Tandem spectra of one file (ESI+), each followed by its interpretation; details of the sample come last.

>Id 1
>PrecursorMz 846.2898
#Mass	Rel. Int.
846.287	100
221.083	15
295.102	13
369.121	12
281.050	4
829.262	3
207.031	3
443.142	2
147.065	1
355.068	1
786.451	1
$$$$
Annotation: Likely siloxane background ion. RT = 561 s

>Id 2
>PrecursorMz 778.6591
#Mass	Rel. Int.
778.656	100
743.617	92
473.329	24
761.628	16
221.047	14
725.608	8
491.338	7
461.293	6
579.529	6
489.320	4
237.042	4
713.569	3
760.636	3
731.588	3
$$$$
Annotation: Mass differences fit NH3 to 761.628, H2O + NH3 to 743.617. RT = 536 s

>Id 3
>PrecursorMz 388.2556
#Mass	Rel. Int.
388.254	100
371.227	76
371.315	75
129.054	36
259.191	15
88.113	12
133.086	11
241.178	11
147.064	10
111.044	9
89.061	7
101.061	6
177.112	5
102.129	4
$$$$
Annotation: Likely Octaethylene glycol, OCCOCCOCCOCCOCCOCCOCCOCCO or a close isomer (C16H34O9, [M+NH4]+). RT = 847 s.
Fragment ions: 89.061 = C4H9O2+; 101.061 = C5H9O2+; 111.044 = C6H7O2+; 129.054 = C6H9O3+; 133.086 = C6H13O3+; 147.064 = C6H11O4+; 177.112 = C8H17O4+; 241.178 = C14H25O3+; 259.191 = C14H27O4+; 371.227 = C16H35O9+ (NH3 lost); 388.254 = C16H38NO9+ precursor
Ranked candidates for C16H34O9 [M+NH4]+: Octaethylene glycol, OCCOCCOCCOCCOCCOCCOCCOCCO 0.37; something else 0.63

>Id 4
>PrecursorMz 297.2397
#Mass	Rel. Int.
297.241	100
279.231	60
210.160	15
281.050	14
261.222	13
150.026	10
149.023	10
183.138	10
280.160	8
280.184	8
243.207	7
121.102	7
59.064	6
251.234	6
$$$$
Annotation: Tentative composition C18H33O3+. RT = 675 s.
Fragment ions: 121.102 = C9H13+; 183.138 = C11H19O2+; 251.234 = C17H31O+ (CH2O2 lost); 261.222 = C18H29O+ (2 H2O lost); 279.231 = C18H31O2+ (H2O lost); 297.241 = C18H33O3+ precursor

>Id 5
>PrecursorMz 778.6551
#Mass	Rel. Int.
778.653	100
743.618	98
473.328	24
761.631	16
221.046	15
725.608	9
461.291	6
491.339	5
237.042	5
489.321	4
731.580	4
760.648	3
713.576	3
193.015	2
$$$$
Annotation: Mass differences fit NH3 to 761.631, H2O + NH3 to 743.618. RT = 576 s

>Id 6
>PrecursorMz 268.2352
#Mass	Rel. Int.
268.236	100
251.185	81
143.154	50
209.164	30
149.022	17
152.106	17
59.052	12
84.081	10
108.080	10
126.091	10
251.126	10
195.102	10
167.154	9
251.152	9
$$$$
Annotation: Small ions: 143.154 C8H19N2+. RT = 523 s

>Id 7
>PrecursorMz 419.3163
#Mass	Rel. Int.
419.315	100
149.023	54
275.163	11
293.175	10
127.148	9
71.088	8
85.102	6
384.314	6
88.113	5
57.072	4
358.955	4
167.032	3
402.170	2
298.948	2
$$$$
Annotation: Ranked ion formulas (unconfirmed): C26H43O4+, score 0.51. The first would be C26H42O4 as [M+H]+. Assuming C26H43O4+: main product ions: 293.175 C17H25O4+, 275.163 C17H23O3+, 167.032 C8H7O4+, 149.023 C8H5O3+, 127.148 C9H19+, 85.102 C6H13+. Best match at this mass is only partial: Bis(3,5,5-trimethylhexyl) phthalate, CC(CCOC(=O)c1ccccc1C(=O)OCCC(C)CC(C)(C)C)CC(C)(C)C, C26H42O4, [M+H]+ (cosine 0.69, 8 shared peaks). RT = 915 s

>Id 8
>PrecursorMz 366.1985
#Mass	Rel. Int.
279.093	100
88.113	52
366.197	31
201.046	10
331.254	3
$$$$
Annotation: Ranked ion formulas (unconfirmed): C22H28N3S+, score 0.71. The first would be C22H27N3S as [M+H]+. Assuming C22H28N3S+: main product ions: 279.093 C17H15N2S+, 201.046 C11H9N2S+, 88.113 C5H14N+. RT = 930 s

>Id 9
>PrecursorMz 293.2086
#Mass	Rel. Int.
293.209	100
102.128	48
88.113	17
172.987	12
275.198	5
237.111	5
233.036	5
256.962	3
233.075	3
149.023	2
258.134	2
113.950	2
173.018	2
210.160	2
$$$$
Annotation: Tentative composition C16H30NaO3+. This ion alone may not settle the call. RT = 925 s

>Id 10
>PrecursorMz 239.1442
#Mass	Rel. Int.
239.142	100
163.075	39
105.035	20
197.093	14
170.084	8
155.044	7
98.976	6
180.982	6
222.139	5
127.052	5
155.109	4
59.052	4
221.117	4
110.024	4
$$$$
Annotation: Unknown. RT = 1084 s

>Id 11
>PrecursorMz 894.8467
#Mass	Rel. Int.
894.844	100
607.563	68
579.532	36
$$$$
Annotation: Ion C56H112NO6+, likely [M+NH4]+ of C56H108O6; structure open. Class: Glycerolipids. RT = 665 s.
Fragment ions: 579.532 = C37H71O4+; 607.563 = C39H75O4+; 894.844 = C56H112NO6+ precursor

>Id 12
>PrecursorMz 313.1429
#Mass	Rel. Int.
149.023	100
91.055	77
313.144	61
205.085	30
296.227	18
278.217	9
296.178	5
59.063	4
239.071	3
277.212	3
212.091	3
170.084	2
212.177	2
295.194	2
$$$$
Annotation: Likely Benzyl butyl phthalate, CCCCOC(=O)c1ccccc1C(=O)OCc1ccccc1 or a close isomer (C19H20O4, [M+H]+). Class: Benzene and substituted derivatives. RT = 483 s.
Fragment ions: 91.055 = C7H7+; 149.023 = C8H5O3+; 205.085 = C12H13O3+; 313.144 = C19H21O4+ precursor
Ranked candidates for C19H20O4 [M+H]+: Benzyl butyl phthalate, CCCCOC(=O)c1ccccc1C(=O)OCc1ccccc1 0.44; something else 0.56

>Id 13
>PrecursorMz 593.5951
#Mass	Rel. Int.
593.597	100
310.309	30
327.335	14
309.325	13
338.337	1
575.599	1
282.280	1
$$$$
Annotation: Likely CCCCCCCCCCCCCCCCCC(=O)NCCNC(=O)CCCCCCCCCCCCCCCCC or a close isomer (C38H76N2O2, [M+H]+). RT = 491 s.
Fragment ions: 309.325 = C20H41N2+; 310.309 = C20H40NO+; 327.335 = C20H43N2O+; 593.597 = C38H77N2O2+ precursor
Ranked candidates for C38H76N2O2 [M+H]+: CCCCCCCCCCCCCCCCCC(=O)NCCNC(=O)CCCCCCCCCCCCCCCCC 0.75; something else 0.25

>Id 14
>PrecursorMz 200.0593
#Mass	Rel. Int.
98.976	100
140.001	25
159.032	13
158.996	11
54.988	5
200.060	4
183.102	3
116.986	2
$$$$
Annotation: Likely calcium adduct ion: CaC7H14NO3+. RT = 530 s

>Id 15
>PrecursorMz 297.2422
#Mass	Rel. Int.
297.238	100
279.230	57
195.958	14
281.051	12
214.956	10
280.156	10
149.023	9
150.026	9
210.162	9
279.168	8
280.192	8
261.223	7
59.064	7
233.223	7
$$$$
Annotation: Unknown. RT = 1082 s

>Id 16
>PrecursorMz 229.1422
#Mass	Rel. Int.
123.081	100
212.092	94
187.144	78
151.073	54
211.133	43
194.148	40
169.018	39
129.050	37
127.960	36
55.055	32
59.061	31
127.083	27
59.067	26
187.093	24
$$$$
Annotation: Tentative composition C12H21O4+. RT = 1083 s

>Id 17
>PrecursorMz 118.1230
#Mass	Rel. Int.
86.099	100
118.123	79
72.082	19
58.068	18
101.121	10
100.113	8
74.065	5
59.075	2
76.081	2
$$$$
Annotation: Mass differences fit C2H6O to 72.082. Small ions: 100.113 C6H14N+. RT = 1070 s

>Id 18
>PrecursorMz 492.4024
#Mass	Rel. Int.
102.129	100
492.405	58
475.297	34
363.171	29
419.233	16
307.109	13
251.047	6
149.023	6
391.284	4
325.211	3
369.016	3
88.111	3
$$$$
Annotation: Tentative composition C30H54NO4+. This spectrum alone may not be enough to confirm it. RT = 477 s.
Fragment ions: 149.023 = C8H5O3+; 492.405 = C30H54NO4+ precursor

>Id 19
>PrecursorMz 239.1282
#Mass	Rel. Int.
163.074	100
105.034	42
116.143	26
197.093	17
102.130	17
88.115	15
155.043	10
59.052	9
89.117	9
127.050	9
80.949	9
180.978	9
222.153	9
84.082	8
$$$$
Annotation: Ion C13H19O4+, likely [M+H]+ of C13H18O4; structure open. RT = 841 s.
Fragment ions: 105.034 = C7H5O+; 163.074 = C10H11O2+ (C3H8O2 lost)
Ranked candidates for C13H18O4 [M+H]+: 1-(2-hydroxypropoxy)propan-2-yl benzoate, CC(O)COCC(C)OC(=O)c1ccccc1 0.14; 1-(1-hydroxypropan-2-yloxy)propan-2-yl benzoate, CC(CO)OCC(C)OC(=O)c1ccccc1 0.06; something else 0.80

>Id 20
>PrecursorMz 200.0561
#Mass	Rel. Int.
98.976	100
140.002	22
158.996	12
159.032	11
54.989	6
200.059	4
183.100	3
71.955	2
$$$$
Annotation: Likely calcium adduct ion: CaC5H15NO3Na+. RT = 1069 s

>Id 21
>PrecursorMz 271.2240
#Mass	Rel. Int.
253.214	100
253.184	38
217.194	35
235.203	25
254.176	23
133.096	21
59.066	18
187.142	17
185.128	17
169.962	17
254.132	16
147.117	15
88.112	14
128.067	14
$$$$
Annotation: Mass differences fit H2O to 253.214, 2 H2O to 235.203, 3 H2O to 217.194. RT = 1071 s

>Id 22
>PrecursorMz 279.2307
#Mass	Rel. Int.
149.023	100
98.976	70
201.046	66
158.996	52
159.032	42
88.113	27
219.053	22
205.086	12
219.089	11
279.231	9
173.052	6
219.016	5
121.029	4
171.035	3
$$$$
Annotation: Tentative composition C18H31O2+. This spectrum alone may not be enough to confirm it. Much of the strong signal is not assigned to this ion. RT = 486 s

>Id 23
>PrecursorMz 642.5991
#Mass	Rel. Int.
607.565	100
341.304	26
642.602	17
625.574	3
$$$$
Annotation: Tentative composition C39H80NO5+. RT = 528 s.
Fragment ions: 341.304 = C21H41O3+; 607.565 = C39H75O4+ (H2O + NH3 lost); 642.602 = C39H80NO5+ precursor

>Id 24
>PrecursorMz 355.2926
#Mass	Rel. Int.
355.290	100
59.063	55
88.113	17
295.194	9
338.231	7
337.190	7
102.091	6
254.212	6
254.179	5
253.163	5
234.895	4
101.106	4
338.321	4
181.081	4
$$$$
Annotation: Small ions: 101.106 C5H13N2+, 88.113 C5H14N+. RT = 1074 s

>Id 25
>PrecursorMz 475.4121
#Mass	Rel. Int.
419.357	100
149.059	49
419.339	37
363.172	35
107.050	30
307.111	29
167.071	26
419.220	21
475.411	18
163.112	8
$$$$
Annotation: Ion C31H55O3+, likely [M+H]+ of C31H54O3; structure open. RT = 487 s

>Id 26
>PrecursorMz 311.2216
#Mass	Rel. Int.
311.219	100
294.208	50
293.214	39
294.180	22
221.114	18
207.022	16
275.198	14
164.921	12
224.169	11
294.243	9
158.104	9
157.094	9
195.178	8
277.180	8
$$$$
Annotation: Tentative composition C18H31O4+. RT = 1072 s

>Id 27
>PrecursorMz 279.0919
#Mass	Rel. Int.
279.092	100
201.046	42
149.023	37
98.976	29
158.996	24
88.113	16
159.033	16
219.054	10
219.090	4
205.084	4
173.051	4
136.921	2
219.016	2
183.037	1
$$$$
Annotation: [M+H]+ of C18H15OP: Triphenylphosphine oxide, O=P(c1ccccc1)(c1ccccc1)c1ccccc1, or an isomer much like it. RT = 1071 s

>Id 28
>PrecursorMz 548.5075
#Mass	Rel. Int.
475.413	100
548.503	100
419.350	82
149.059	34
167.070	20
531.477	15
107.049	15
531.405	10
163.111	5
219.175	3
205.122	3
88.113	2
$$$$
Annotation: Likely Irganox 1076, CCCCCCCCCCCCCCCCCCOC(=O)CCc1cc(C(C)(C)C)c(O)c(C(C)(C)C)c1 or a close isomer (C35H62O3, [M+NH4]+). Class: Fatty Acyls. RT = 802 s.
Fragment ions: 107.049 = C7H7O+; 149.059 = C9H9O2+; 163.111 = C11H15O+; 167.070 = C9H11O3+; 419.350 = C27H47O3+; 475.413 = C31H55O3+ (C4H11N lost); 531.477 = C35H63O3+ (NH3 lost); 548.503 = C35H66NO3+ precursor
Ranked candidates for C35H62O3 [M+NH4]+: Irganox 1076, CCCCCCCCCCCCCCCCCCOC(=O)CCc1cc(C(C)(C)C)c(O)c(C(C)(C)C)c1 0.41; something else 0.59

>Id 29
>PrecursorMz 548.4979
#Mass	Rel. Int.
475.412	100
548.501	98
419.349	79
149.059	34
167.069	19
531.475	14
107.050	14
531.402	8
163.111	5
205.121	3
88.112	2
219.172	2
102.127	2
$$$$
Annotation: Likely Irganox 1076, CCCCCCCCCCCCCCCCCCOC(=O)CCc1cc(C(C)(C)C)c(O)c(C(C)(C)C)c1 or a close isomer (C35H62O3, [M+NH4]+). Class: Fatty Acyls. RT = 773 s.
Fragment ions: 107.050 = C7H7O+; 149.059 = C9H9O2+; 163.111 = C11H15O+; 167.069 = C9H11O3+; 419.349 = C27H47O3+; 475.412 = C31H55O3+ (C4H11N lost); 531.475 = C35H63O3+ (NH3 lost); 548.501 = C35H66NO3+ precursor
Ranked candidates for C35H62O3 [M+NH4]+: Irganox 1076, CCCCCCCCCCCCCCCCCCOC(=O)CCc1cc(C(C)(C)C)c(O)c(C(C)(C)C)c1 0.39; octadecyl 3-(2,3-ditert-butyl-4-hydroxyphenyl)propanoate, CCCCCCCCCCCCCCCCCCOC(=O)CCc1ccc(O)c(C(C)(C)C)c1C(C)(C)C 0.03; something else 0.58

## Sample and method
This injection: run type: standard; material: standard lipid mix
Project: Metabolomics Workbench ST000819 - GNPS - Looking for changes in lipid levels with knock out of ACADM (shACADM) (part II)
Tags: Metabolomics Workbench, ST000819, MS analysis
Accession: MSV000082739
